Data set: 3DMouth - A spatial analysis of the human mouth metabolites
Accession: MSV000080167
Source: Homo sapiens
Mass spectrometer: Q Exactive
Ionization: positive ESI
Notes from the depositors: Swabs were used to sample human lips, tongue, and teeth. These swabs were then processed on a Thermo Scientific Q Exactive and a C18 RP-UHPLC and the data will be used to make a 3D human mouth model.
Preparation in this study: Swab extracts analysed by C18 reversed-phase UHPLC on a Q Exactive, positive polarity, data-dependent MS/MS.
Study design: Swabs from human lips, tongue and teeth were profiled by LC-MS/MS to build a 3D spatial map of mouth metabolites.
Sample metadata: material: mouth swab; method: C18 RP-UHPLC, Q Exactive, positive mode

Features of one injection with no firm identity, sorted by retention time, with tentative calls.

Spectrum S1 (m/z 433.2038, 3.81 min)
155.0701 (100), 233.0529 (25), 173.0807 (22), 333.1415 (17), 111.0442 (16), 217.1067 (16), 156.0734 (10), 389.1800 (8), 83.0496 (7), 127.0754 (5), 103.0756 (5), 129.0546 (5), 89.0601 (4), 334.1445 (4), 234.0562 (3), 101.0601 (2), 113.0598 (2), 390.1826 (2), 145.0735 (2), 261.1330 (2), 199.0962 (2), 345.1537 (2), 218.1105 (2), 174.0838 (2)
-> [M+H]+ of C20H32O10; best candidate, uncertain: 1,4,7,14,17,20-hexaoxacyclohexacosane-8,13,21,26-tetrone, O=C1CCCCC(=O)OCCOCCOC(=O)CCCCC(=O)OCCOCCO1. Likely class: Carboxylic acids and derivatives. (p = 0.65).
Possible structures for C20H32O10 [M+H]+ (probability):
1,4,7,14,17,20-hexaoxacyclohexacosane-8,13,21,26-tetrone, O=C1CCCCC(=O)OCCOCCOC(=O)CCCCC(=O)OCCOCCO1 65%
other 35%

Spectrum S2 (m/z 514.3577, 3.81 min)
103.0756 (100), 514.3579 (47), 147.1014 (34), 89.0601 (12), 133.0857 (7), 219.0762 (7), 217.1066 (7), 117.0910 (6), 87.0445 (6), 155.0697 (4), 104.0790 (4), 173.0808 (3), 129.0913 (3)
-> By mass alone: 89.0601 C4H9O2+, 87.0445 C4H7O2+.

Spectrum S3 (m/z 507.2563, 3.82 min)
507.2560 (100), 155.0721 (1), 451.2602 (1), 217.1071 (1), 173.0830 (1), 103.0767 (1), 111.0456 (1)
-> C22H44KO10+; most likely C22H44O10 as [M+K]+. No structure assigned. Another ion of the same compound would help confirm this. (p = 0.71)
